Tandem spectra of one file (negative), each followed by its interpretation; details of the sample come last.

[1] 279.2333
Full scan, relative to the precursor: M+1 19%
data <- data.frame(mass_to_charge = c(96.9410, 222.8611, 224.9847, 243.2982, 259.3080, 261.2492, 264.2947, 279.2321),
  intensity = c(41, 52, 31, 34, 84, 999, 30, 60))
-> Tentative composition C18H31O2-. A better scan would help confirm this. Some main peaks are unassigned, so the spectrum may be mixed. It comes off at 5614 s. CE 35.

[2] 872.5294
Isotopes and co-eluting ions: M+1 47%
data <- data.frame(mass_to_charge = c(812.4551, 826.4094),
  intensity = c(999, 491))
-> The ion is C45H79NO13P-. A better scan would help confirm this. It comes off at 5616 s. CE 35.

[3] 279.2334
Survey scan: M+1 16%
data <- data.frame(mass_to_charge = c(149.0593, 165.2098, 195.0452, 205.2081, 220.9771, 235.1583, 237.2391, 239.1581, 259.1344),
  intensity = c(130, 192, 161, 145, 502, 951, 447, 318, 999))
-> Tentative composition C18H31O2-. A better scan would help confirm this. Some main peaks are unassigned, so the spectrum may be mixed. It comes off at 5616 s. CE 35.

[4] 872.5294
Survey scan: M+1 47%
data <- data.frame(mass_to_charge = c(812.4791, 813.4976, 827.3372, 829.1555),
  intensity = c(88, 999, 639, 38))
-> The ion is C45H79NO13P-. A better scan would help confirm this. It comes off at 5617 s. CE 35.

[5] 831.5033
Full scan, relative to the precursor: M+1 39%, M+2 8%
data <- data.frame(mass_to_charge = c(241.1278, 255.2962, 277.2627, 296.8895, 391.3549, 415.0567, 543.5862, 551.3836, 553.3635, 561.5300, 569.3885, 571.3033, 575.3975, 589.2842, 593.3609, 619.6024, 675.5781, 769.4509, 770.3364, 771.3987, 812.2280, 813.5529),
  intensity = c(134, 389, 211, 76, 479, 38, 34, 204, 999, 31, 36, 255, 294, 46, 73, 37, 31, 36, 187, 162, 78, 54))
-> Tentative composition C43H76O13P-. A better scan would help confirm this. It comes off at 5619 s. CE 35.

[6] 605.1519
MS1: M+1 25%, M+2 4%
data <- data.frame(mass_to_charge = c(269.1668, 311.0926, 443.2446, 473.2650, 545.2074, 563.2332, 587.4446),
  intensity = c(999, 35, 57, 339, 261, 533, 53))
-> The ion is C28H29O15-. A better scan would help confirm this. Some main peaks are unassigned, so the spectrum may be mixed. It comes off at 5630 s. CE 35.

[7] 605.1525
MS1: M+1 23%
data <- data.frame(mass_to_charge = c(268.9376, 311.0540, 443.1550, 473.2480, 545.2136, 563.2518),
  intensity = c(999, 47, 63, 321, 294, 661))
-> The ion is C28H29O15-. A better scan would help confirm this. Some main peaks are unassigned, so the spectrum may be mixed. It comes off at 5636 s. CE 35.

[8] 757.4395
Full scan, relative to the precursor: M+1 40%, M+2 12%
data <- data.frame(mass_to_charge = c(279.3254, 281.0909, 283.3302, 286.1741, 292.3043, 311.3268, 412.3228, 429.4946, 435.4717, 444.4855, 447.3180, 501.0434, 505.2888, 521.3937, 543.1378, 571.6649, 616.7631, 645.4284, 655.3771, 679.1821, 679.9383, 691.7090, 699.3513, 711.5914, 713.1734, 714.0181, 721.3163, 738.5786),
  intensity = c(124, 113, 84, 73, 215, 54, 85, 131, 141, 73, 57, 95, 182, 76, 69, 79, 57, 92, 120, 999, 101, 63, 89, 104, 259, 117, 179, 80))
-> Tentative composition C39H65O14-. A better scan would help confirm this. Some main peaks are unassigned, so the spectrum may be mixed. It comes off at 5637 s. CE 35.

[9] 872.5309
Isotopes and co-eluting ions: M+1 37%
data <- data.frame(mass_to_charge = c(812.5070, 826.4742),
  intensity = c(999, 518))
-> Tentative composition C45H79NO13P-. A better scan would help confirm this. (p = 0.79). It comes off at 5647 s. CE 35.
Assigned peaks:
- 812.5070 = C43H75NO11P- loss of C2H4O2

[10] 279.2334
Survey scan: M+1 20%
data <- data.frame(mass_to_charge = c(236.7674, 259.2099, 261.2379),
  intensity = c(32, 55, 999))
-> The ion is C18H31O2-. May be an in-source fragment. Some main peaks are unassigned, so the spectrum may be mixed. It comes off at 5648 s. CE 35.

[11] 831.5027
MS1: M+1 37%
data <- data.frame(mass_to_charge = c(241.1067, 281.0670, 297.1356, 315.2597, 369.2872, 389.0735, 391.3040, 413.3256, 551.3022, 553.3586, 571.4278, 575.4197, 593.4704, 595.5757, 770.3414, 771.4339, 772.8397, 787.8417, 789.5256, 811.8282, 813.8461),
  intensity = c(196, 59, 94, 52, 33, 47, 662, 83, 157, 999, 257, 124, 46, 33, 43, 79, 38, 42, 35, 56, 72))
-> Tentative composition C43H76O13P-. A better scan would help confirm this. It comes off at 5670 s. CE 35.

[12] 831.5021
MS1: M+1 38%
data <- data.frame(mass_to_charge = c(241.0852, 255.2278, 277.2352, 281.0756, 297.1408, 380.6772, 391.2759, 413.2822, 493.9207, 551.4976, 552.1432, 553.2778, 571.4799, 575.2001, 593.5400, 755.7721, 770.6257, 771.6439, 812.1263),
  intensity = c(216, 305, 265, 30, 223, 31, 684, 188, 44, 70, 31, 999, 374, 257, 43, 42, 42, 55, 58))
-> C43H76O13P-; most likely C43H77O13P as [M-H]-. No structure assigned. Likely class: Glycerophospholipids. (p = 0.74). It comes off at 5675 s. CE 35.
Assigned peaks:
- 553.2778 = C25H46O11P-
- 413.2822 = C23H42O4P-
- 241.0852 = C8H18O6P-

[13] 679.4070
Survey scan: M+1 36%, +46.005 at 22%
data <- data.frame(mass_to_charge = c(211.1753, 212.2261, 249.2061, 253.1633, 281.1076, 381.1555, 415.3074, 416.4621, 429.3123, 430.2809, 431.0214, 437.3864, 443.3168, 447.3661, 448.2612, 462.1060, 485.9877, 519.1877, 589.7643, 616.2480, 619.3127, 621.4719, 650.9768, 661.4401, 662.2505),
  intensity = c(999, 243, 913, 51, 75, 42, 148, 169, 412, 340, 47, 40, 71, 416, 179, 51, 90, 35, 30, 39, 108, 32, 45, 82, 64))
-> Not annotated. It comes off at 5675 s. CE 35.

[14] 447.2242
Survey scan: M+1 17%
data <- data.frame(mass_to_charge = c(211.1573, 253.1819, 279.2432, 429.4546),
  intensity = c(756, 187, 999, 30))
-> Formula candidates: C22H31N4O6- 0.39. It comes off at 5731 s. CE 35.

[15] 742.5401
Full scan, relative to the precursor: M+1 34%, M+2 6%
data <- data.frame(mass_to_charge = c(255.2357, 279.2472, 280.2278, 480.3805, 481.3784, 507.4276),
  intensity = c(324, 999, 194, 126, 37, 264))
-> Tentative composition C41H77NO8P-. Another ion of the same compound would help confirm this. It comes off at 5731 s. CE 35.

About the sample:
Listed for the study as a whole: Petroselinum crispum, blank sample
Acquired on: LTQ-FT (Thermo Fisher Scientific)
Sample: cultivar: Paramount; treatment: greenhouse grown, 34S labeled; organism: Petroselinum crispum
Project: LC-MS analysis of parsley
Accession: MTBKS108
